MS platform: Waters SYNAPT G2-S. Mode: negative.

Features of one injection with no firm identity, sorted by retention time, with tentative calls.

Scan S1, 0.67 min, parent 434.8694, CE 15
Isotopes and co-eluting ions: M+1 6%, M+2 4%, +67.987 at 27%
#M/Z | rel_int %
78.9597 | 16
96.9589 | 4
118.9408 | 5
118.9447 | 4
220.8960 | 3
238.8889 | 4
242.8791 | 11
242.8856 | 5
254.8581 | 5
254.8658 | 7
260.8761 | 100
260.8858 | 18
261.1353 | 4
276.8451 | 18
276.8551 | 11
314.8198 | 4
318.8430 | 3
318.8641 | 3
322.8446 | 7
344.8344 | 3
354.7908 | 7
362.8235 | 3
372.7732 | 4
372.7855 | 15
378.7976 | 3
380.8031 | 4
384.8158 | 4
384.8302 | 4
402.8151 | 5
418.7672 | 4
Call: Likely inorganic or metal-containing ion. This scan alone may not settle the call.

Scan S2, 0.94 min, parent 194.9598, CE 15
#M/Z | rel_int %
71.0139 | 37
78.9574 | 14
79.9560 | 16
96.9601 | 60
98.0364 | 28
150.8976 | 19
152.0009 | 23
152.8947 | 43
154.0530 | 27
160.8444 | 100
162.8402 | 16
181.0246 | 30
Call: Best ion formula, uncertain: C4H3O7S-. This ion alone may not settle the call. Some main peaks are unassigned, so the spectrum may be mixed. The spectrum may be mixed.

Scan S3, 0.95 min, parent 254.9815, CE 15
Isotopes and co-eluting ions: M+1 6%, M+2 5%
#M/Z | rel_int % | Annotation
83.0124 | 8 | 
87.0106 | 11 | 
93.9645 | 8 | 
101.0253 | 6 | C4H5O3- (C2H2O6S lost)
114.9995 | 4 | 
115.0032 | 10 | C4H3O4- (C2H4O5S lost)
116.0074 | 5 | 
132.0426 | 5 | 
135.0443 | 15 | 
141.1129 | 14 | 
145.0419 | 8 | 
175.0253 | 100 | C6H7O6- (SO3 lost)
178.0598 | 13 | 
187.0048 | 22 | 
187.0203 | 5 | 
208.9165 | 9 | 
213.0529 | 7 | 
214.9976 | 10 | 
254.9827 | 14 | precursor
Call: C6H7O9S-; most likely C6H8O9S as [M-H]-. No structure assigned. This scan alone may not settle the call.
Candidates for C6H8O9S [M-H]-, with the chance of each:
ascorbic acid 2-sulfate, O=C1OC(C(O)CO)C(O)=C1OS(=O)(=O)O (0.21)
something else (0.79)

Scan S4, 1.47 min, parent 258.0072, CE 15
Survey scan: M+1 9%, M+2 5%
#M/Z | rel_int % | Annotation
65.9583 | 3 | 
86.9748 | 4 | 
93.9371 | 4 | 
114.9327 | 4 | 
118.0406 | 3 | 
119.0497 | 4 | C8H7O- (CHNO5S lost)
120.8526 | 3 | 
134.0605 | 28 | C8H8NO- (CO5S lost)
135.0616 | 4 | 
137.0249 | 11 | C7H5O3- (C2H3NO3S lost)
150.0588 | 5 | 
160.0366 | 10 | 
161.0414 | 3 | 
163.0270 | 19 | 
164.0291 | 4 | 
168.8625 | 4 | 
176.0340 | 6 | C9H6NO3- (H2O3S lost)
178.0496 | 100 | C9H8NO3- (SO3 lost)
179.0537 | 8 | 
179.1205 | 5 | 
180.0688 | 14 | 
181.1908 | 4 | 
197.0430 | 4 | 
208.0855 | 4 | 
210.2606 | 3 | 
215.0076 | 12 | 
215.0801 | 4 | 
217.1151 | 3 | 
242.9863 | 6 | 
258.0050 | 20 | precursor
Call: C9H8NO6S-; most likely C9H9NO6S as [M-H]-. No structure assigned.

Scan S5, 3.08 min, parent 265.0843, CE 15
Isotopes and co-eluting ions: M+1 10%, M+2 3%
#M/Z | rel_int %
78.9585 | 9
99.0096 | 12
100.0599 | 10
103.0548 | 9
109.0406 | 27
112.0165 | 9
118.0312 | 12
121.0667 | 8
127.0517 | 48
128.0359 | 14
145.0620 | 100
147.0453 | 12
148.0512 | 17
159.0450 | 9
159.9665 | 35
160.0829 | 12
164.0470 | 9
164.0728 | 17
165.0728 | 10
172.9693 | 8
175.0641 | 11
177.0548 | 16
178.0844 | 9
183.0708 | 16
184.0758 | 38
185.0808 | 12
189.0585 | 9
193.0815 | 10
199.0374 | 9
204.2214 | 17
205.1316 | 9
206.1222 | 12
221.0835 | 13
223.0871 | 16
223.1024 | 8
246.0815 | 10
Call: Ranked ion formulas (unconfirmed): C12H13N2O5-, score 0.28. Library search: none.

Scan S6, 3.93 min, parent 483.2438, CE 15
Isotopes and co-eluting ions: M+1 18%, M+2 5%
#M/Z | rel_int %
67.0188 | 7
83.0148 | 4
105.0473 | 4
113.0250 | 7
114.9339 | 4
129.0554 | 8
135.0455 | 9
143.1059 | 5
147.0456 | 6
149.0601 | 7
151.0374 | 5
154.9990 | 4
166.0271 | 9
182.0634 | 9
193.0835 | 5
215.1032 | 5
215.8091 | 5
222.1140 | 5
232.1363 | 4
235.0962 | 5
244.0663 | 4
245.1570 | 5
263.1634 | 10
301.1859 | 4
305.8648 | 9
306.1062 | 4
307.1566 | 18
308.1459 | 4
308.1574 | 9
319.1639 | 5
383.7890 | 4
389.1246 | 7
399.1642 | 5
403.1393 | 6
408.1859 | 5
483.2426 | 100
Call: Formula: undetermined. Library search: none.

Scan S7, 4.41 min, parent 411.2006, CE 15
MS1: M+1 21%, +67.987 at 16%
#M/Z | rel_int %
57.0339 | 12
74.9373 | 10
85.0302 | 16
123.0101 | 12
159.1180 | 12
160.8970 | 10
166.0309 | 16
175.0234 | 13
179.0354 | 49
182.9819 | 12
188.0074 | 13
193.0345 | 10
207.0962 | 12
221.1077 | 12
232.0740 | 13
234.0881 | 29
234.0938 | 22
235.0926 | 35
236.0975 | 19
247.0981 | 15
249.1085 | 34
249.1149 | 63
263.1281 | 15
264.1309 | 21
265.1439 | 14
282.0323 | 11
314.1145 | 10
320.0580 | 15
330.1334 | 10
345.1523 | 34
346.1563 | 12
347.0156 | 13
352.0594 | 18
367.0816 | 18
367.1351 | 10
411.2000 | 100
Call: Precursor loses C6H10O4 to 265.1439. Formula: undetermined. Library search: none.

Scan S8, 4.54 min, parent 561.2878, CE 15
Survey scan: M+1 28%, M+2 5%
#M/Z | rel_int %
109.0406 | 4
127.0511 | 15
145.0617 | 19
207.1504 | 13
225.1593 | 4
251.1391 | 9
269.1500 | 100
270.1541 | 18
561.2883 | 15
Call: Ranked ion formulas (unconfirmed): C22H45N2O14-, score 0.11. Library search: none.
